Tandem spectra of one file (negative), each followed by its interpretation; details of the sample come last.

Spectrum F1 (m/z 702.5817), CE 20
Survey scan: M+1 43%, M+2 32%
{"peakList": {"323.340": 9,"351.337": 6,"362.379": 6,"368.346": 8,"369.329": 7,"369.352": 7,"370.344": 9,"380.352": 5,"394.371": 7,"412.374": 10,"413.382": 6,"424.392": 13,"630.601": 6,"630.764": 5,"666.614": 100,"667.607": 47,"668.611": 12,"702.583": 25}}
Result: The ion is C41H81ClNO5-. This ion alone may not settle the call. Much of the strong signal is not assigned to this ion. Observed at 325 s.

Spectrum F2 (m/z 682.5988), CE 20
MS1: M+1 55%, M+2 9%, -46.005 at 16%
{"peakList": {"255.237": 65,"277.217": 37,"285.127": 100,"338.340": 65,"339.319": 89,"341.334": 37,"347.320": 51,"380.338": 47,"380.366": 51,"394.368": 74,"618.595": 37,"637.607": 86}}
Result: Tentative composition C41H80NO6-. A better scan would help confirm this. Observed at 326 s.

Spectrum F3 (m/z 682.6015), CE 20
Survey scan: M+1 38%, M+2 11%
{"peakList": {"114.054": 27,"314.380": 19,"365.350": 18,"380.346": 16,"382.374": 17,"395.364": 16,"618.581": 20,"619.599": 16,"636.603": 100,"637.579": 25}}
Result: Tentative composition C41H80NO6-. Observed at 327 s.

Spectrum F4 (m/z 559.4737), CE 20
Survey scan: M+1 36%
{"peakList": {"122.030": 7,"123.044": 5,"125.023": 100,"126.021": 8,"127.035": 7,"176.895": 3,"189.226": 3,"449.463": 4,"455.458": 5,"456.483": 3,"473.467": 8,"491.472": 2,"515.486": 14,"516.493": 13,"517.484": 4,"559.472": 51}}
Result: Ion C36H63O4-, likely [M-H]- of C36H64O4; structure open. A better scan would help confirm this. Observed at 328 s.
Ranked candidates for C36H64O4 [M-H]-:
CCCCCCCCCCCCCCCCCCCCCCCCCCCCCC(=O)c1c(O)cc(O)cc1O (in silico) 0.15
something else 0.85
Fragment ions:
m/z 123.044 C7H7O2-
m/z 125.023 C6H5O3-
m/z 515.486 C35H63O2-
m/z 559.472 C36H63O4- precursor

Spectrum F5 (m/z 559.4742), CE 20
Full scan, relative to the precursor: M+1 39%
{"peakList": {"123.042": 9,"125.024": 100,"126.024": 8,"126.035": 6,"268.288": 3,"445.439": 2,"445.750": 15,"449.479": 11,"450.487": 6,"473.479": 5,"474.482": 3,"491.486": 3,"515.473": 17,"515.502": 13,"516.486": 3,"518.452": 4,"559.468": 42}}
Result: Ion C36H63O4-, likely [M-H]- of C36H64O4; structure open. Observed at 329 s.
Ranked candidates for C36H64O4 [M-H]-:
CCCCCCCCCCCCCCCCCCCCCCCCCCCCCC(=O)c1c(O)cc(O)cc1O (in silico) 0.19
something else 0.81
Fragment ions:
m/z 125.024 C6H5O3-
m/z 559.468 C36H63O4- precursor

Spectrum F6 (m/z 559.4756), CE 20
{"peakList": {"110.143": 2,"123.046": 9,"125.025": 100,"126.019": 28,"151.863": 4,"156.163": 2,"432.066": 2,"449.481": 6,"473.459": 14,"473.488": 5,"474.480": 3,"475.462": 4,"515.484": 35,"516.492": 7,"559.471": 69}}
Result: Ion C36H63O4-, likely [M-H]- of C36H64O4; structure open. A better scan would help confirm this. Observed at 330 s.
Ranked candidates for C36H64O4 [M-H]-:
CCCCCCCCCCCCCCCCCCCCCCCCCCCCCC(=O)c1c(O)cc(O)cc1O (in silico) 0.15
something else 0.85
Fragment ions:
m/z 123.046 C7H7O2-
m/z 125.025 C6H5O3-
m/z 515.484 C35H63O2-
m/z 559.471 C36H63O4- precursor

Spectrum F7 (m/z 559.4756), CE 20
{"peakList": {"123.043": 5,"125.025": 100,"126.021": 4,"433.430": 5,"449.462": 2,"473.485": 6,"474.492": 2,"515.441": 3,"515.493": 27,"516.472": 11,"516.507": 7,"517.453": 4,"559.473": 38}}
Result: Ion C36H63O4-, likely [M-H]- of C36H64O4; structure open. A better scan would help confirm this. Observed at 330 s.
Ranked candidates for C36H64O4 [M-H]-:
CCCCCCCCCCCCCCCCCCCCCCCCCCCCCC(=O)c1c(O)cc(O)cc1O (in silico) 0.15
something else 0.85
Fragment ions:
m/z 125.025 C6H5O3-
m/z 559.473 C36H63O4- precursor

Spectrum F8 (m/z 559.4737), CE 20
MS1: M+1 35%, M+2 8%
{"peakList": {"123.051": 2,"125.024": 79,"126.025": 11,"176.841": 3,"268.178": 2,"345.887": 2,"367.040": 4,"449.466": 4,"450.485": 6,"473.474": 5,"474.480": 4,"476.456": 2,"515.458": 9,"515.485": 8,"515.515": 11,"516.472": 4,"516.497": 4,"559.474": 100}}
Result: Ion C36H63O4-, likely [M-H]- of C36H64O4; structure open. Observed at 331 s.
Ranked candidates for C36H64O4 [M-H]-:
CCCCCCCCCCCCCCCCCCCCCCCCCCCCCC(=O)c1c(O)cc(O)cc1O (in silico) 0.19
something else 0.81
Fragment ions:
m/z 125.024 C6H5O3-
m/z 473.474 C33H61O-
m/z 515.485 C35H63O2-
m/z 559.474 C36H63O4- precursor

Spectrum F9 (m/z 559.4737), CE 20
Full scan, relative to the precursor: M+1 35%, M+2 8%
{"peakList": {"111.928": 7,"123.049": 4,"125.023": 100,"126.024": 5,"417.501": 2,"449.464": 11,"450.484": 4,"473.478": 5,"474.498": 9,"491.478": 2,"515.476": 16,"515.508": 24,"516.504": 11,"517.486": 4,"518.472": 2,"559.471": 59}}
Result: Ion C36H63O4-, likely [M-H]- of C36H64O4; structure open. A better scan would help confirm this. Observed at 331 s.
Ranked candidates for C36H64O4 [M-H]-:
CCCCCCCCCCCCCCCCCCCCCCCCCCCCCC(=O)c1c(O)cc(O)cc1O (in silico) 0.15
something else 0.85
Fragment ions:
m/z 125.023 C6H5O3-
m/z 473.478 C33H61O-
m/z 559.471 C36H63O4- precursor

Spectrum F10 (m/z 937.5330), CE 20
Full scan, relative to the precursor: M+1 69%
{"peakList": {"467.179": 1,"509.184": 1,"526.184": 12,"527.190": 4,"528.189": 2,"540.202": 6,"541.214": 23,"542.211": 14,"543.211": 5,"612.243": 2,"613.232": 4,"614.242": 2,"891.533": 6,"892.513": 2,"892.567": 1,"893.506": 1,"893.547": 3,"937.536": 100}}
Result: Neutral losses: CO2 to 893.547, CH2O2 to 891.533. Observed at 331 s.

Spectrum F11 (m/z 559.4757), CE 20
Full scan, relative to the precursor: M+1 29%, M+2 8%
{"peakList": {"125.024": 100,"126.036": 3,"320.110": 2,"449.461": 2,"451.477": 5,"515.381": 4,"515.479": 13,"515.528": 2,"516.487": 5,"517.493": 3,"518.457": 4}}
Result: Ion C36H63O4-, likely [M-H]- of C36H64O4; structure open. A better scan would help confirm this. Observed at 332 s.
Ranked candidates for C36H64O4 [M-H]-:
CCCCCCCCCCCCCCCCCCCCCCCCCCCCCC(=O)c1c(O)cc(O)cc1O (in silico) 0.15
something else 0.85
Fragment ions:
m/z 125.024 C6H5O3-
m/z 515.479 C35H63O2-

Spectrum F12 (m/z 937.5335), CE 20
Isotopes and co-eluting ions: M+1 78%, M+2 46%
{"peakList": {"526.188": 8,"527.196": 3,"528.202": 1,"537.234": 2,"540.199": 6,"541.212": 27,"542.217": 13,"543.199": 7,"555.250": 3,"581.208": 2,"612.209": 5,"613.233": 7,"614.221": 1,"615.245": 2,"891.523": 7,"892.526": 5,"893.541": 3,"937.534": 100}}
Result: Neutral losses: CO2 to 893.541, CH2O2 to 891.523. Observed at 335 s.

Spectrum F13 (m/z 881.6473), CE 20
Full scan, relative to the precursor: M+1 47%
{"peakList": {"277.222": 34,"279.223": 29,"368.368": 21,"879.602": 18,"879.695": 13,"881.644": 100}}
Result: Tentative composition C54H89O9-. A better scan would help confirm this. Observed at 339 s.

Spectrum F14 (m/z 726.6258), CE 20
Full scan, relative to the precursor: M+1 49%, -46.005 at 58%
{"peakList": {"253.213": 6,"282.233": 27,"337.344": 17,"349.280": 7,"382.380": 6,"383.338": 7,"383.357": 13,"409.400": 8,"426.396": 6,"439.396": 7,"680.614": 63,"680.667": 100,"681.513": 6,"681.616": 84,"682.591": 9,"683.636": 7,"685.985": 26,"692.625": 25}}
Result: The ion is C43H84NO7-. Much of the strong signal is not assigned to this ion. Observed at 339 s.

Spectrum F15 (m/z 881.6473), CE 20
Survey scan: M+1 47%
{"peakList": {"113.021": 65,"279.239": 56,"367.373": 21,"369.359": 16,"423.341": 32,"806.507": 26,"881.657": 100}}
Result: Tentative composition C54H89O9-. A better scan would help confirm this. Much of the strong signal is not assigned to this ion. Observed at 339 s.

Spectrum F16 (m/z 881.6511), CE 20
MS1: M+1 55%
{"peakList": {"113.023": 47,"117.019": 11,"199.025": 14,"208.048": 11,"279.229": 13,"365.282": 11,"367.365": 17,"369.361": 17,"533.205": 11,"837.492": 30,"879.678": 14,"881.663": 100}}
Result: Tentative composition C54H89O9-. A better scan would help confirm this. Observed at 341 s.

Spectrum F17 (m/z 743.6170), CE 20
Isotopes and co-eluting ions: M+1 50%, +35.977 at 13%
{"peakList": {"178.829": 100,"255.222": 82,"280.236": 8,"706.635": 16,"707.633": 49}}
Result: Tentative composition C47H83O6-. A better scan would help confirm this. Much of the strong signal is not assigned to this ion. Observed at 341 s.

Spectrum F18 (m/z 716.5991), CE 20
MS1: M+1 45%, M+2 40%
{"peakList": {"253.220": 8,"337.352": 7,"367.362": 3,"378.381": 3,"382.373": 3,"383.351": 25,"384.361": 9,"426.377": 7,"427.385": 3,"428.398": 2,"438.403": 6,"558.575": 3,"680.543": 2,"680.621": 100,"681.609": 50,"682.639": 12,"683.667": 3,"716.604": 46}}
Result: Probably Cer 42:1;O4, C42H83NO5, as [M+Cl]-. This ion alone may not settle the call. Observed at 342 s.
Fragment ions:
m/z 253.220 C16H29O2-
m/z 383.351 C24H47O3-
m/z 680.621 C42H82NO5-
m/z 716.604 C42H83ClNO5- precursor

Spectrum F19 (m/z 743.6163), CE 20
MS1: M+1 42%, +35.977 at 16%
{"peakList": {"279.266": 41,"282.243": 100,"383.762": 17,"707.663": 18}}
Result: Tentative composition C47H83O6-. A better scan would help confirm this. Much of the strong signal is not assigned to this ion. Observed at 342 s.

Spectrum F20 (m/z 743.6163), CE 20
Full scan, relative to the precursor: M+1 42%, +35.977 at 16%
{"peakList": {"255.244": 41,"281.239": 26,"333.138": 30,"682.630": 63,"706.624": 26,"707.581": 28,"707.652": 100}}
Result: Tentative composition C47H83O6-. A better scan would help confirm this. Much of the strong signal is not assigned to this ion. Observed at 343 s.

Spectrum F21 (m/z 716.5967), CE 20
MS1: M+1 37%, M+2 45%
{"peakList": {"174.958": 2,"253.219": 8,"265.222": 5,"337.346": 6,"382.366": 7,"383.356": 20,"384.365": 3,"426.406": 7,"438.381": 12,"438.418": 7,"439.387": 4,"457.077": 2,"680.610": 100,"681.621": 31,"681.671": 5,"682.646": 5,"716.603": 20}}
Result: The ion is C42H83ClNO5-. This ion alone may not settle the call. Much of the strong signal is not assigned to this ion. Observed at 343 s.

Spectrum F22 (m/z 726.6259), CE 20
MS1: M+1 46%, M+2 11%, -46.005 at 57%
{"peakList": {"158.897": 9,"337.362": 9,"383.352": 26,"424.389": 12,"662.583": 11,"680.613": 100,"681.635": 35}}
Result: Tentative composition C43H84NO7-. Observed at 344 s.

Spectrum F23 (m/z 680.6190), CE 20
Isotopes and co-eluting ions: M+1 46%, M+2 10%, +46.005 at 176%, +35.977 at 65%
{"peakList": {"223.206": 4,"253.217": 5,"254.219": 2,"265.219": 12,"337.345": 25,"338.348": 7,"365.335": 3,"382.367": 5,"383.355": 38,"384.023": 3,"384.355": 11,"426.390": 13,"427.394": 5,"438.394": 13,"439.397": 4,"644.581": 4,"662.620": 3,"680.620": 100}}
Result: Probably Cer 42:1;O4, C42H83NO5, as [M-H]-. This ion alone may not settle the call. Observed at 344 s.
Fragment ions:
m/z 223.206 C15H27O-
m/z 253.217 C16H29O2-
m/z 265.219 C17H29O2-
m/z 382.367 C24H48NO2-
m/z 383.355 C24H47O3-
m/z 438.394 C27H52NO3-
m/z 680.620 C42H82NO5- precursor

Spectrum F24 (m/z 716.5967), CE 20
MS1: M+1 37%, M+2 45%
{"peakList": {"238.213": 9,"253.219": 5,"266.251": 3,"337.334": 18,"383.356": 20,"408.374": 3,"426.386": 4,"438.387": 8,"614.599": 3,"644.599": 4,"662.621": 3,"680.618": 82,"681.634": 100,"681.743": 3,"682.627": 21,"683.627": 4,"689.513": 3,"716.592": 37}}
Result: Ion C42H83ClNO5-, likely [M+Cl]- of C42H83NO5; structure open. Observed at 344 s.
Fragment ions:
m/z 253.219 C16H29O2-
m/z 383.356 C24H47O3-
m/z 438.387 C28H53ClN-
m/z 644.599 C42H78NO3-
m/z 680.618 C42H82NO5-
m/z 716.592 C42H83ClNO5- precursor

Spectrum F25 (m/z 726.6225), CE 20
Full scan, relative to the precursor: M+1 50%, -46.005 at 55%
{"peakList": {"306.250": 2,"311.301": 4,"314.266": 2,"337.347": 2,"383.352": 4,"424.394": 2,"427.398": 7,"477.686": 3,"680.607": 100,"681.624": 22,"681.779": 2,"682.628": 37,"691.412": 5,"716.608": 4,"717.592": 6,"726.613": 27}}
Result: The ion is C43H84NO7-. A better scan would help confirm this. Observed at 344 s.

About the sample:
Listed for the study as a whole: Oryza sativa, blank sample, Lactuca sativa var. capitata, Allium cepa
Acquired on: Waters Xevo G2 Q-Tof
Run details: growth med: soil (Bonsol II, promix and vermiculite); organism: Lactuca sativa var. capitata; cultivar: Early income
Data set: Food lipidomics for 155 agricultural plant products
